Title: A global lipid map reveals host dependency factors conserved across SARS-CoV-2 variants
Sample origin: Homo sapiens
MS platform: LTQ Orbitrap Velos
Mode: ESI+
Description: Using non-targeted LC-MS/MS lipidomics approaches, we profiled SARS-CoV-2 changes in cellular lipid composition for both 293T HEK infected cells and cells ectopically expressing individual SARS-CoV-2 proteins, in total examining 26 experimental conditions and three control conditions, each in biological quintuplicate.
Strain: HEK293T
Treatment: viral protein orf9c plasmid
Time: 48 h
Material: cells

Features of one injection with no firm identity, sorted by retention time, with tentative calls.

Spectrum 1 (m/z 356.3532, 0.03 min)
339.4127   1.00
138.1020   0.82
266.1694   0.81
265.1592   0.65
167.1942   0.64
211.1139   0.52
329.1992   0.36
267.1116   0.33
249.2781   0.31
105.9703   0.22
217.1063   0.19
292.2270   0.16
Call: Composition C22H46NO2+; not identified further. Some main peaks are unassigned, so the spectrum may be mixed.

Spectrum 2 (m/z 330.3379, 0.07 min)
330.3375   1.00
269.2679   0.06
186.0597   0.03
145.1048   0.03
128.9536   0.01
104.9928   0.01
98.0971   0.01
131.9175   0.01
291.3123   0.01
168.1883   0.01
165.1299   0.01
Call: Composition C20H44NO2+; not identified further. A better scan would help confirm this.

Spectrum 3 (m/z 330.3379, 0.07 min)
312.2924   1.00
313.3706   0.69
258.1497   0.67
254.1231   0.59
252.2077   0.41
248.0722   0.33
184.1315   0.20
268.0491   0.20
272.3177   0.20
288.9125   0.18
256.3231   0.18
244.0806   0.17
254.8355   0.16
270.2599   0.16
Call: Ion formula probably C20H44NO2+. Some main peaks are unassigned, so the spectrum may be mixed.

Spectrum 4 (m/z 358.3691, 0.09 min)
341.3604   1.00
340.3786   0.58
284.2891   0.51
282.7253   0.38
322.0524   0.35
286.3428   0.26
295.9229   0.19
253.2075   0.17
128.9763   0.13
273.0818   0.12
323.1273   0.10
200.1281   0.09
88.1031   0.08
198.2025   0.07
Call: Ion formula probably C22H48NO2+. Some main peaks are unassigned, so the spectrum may be mixed.

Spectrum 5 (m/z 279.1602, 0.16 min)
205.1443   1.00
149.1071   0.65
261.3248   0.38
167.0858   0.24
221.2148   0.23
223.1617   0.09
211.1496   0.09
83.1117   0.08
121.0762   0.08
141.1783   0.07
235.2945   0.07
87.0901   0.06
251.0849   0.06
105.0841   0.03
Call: Ion formula probably C16H23O4+. A better scan would help confirm this. Some main peaks are unassigned, so the spectrum may be mixed.

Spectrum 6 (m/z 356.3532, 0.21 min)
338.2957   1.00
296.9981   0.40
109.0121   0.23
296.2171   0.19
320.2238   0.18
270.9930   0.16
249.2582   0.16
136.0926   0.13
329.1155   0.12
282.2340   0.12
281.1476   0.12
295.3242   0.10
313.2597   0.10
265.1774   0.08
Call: Ion formula probably C22H46NO2+. Some main peaks are unassigned, so the spectrum may be mixed.

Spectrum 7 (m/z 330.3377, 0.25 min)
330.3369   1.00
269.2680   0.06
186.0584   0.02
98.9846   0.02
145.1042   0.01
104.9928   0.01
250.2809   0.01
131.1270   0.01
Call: Ion formula probably C20H44NO2+.

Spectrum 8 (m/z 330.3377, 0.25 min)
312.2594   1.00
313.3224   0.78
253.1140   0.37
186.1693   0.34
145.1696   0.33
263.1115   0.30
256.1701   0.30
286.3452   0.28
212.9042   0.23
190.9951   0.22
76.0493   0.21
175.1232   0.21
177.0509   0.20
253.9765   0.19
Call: Ion formula probably C20H44NO2+. Some main peaks are unassigned, so the spectrum may be mixed.

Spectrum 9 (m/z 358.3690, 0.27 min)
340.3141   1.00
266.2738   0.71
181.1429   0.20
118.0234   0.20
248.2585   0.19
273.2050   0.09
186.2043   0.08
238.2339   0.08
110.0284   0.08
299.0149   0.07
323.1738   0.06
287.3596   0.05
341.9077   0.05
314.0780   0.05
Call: Ion formula probably C22H48NO2+. Some main peaks are unassigned, so the spectrum may be mixed.

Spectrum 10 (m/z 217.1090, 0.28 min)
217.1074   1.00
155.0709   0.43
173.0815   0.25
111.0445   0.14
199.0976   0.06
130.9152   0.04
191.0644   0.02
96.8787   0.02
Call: Neutral losses: H2O to 199.0976. Fragments with one fitting formula: 173.0815 C8H13O4+, 155.0709 C8H11O3+, 111.0445 C6H7O2+. No formula scored well. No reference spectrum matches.

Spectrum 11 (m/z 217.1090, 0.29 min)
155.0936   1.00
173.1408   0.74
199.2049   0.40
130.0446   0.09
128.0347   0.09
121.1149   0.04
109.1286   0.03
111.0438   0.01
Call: No formula scored well. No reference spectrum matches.

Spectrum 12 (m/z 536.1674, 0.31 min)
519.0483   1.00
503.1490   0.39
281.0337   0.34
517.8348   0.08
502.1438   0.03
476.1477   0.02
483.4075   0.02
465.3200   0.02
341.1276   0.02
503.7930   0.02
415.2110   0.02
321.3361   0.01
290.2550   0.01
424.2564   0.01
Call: Likely siloxane background ion. A better scan would help confirm this.

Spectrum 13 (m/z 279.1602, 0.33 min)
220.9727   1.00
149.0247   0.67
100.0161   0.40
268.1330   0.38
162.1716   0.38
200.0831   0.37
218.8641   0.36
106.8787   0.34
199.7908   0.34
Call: Ion formula probably C16H23O4+. A better scan would help confirm this.

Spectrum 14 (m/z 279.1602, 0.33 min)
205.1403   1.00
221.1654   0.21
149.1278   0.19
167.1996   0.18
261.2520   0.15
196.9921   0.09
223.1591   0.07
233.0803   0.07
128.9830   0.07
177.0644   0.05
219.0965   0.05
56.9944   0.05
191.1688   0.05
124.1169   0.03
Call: Ion formula probably C16H23O4+. A better scan would help confirm this. Some main peaks are unassigned, so the spectrum may be mixed.

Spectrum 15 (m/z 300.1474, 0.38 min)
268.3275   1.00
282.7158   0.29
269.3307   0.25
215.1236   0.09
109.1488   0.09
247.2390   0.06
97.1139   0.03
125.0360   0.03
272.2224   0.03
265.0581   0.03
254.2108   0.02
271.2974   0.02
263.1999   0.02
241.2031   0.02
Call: Ion formula probably C14H23ClN3O2+. A better scan would help confirm this. Some main peaks are unassigned, so the spectrum may be mixed.

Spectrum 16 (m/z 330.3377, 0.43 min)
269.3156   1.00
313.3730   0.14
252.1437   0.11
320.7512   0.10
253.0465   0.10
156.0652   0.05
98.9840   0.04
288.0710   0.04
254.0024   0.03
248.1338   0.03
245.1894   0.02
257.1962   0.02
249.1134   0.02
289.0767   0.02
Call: Ion formula probably C20H44NO2+. Some main peaks are unassigned, so the spectrum may be mixed.

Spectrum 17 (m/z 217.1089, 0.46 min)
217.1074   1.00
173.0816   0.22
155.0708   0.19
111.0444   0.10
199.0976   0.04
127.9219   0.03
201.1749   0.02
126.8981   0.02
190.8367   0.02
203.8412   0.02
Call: Neutral losses: H2O to 199.0976. Fragments with one fitting formula: 173.0816 C8H13O4+, 155.0708 C8H11O3+, 111.0444 C6H7O2+. No formula scored well. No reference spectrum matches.

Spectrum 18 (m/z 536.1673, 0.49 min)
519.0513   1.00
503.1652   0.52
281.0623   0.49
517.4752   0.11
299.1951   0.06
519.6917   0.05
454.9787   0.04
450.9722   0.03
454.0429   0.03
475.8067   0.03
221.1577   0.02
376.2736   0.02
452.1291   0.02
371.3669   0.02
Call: Likely siloxane background ion. A better scan would help confirm this.

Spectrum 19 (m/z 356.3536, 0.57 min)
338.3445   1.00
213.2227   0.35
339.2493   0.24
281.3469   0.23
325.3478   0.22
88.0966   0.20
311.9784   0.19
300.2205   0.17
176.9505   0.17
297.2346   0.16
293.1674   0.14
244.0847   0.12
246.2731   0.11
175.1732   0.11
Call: Composition C22H46NO2+; not identified further. Some main peaks are unassigned, so the spectrum may be mixed.

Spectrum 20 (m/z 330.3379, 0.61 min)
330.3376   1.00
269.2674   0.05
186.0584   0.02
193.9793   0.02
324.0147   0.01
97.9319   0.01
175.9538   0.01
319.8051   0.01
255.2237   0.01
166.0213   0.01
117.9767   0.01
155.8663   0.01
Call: Ion formula probably C20H44NO2+.

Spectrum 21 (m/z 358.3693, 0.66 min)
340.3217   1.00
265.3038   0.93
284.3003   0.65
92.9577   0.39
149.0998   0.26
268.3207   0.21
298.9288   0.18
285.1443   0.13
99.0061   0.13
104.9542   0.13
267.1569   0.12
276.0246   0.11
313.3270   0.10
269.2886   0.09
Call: Composition C22H48NO2+; not identified further. A better scan would help confirm this. Some main peaks are unassigned, so the spectrum may be mixed.

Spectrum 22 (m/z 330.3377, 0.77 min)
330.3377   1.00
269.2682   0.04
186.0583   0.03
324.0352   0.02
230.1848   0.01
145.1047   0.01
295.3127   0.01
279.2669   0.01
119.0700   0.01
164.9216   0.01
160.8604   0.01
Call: Ion formula probably C20H44NO2+.

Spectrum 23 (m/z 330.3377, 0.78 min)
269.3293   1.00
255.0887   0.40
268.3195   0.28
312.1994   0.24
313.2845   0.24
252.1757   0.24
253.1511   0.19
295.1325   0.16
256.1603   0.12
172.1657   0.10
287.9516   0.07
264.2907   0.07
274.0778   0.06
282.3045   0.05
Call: Ion formula probably C20H44NO2+. Some main peaks are unassigned, so the spectrum may be mixed.

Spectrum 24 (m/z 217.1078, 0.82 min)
217.1073   1.00 C10H17O5+ (precursor)
155.0707   0.43 C8H11O3+
173.0813   0.32 C8H13O4+
111.0442   0.12 C6H7O2+
92.9995   0.03
96.9586   0.03
213.9250   0.03
180.8846   0.03
199.0972   0.03 C10H15O4+
Call: Ion formula probably C10H17O5+. This spectrum alone may not be enough to confirm it.
Candidates, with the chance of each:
bis(2-hydroxyethyl) hexanedioate, O=C(CCCCC(=O)OCCO)OCCO as [M+H-H2O]+: 0.07
Lactone G (AA-DEG), O=C1CCCCC(=O)OCCOCCO1 as [M+H]+: 0.07
6-[2-(2-hydroxyethoxy)ethoxy]-6-oxohexanoic acid, O=C(O)CCCCC(=O)OCCOCCO as [M+H-H2O]+: 0.05
none of these: 0.81

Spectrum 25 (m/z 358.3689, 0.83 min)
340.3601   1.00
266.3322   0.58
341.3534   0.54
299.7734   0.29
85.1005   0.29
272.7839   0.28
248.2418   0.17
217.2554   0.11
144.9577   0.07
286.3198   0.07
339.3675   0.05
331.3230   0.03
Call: Composition C22H48NO2+; not identified further. Some main peaks are unassigned, so the spectrum may be mixed.

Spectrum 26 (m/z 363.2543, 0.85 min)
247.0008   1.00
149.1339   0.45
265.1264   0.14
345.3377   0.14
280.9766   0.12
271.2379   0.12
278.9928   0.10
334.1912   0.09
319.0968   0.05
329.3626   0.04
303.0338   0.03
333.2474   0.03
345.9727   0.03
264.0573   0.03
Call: Ion formula probably C22H35O4+. A better scan would help confirm this. Some main peaks are unassigned, so the spectrum may be mixed.

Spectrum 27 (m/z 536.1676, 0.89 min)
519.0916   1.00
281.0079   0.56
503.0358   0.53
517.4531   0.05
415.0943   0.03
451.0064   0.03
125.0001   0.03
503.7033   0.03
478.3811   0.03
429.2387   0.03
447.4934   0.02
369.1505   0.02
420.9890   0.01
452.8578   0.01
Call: Likely siloxane background ion. A better scan would help confirm this.

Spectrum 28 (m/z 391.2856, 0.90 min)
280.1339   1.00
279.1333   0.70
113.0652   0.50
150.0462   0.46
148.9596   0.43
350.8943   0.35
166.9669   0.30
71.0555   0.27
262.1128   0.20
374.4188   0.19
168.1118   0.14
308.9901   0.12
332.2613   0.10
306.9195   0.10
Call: Ion formula probably C24H39O4+. A better scan would help confirm this. Some main peaks are unassigned, so the spectrum may be mixed.

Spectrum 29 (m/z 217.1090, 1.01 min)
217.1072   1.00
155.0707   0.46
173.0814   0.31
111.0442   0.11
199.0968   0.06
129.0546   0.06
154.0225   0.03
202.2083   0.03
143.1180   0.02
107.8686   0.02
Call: Fragments with one fitting formula: 173.0814 C8H13O4+, 155.0707 C8H11O3+, 143.1180 C7H15N2O+, 129.0546 C6H9O3+, 111.0442 C6H7O2+. No formula scored well. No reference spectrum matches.
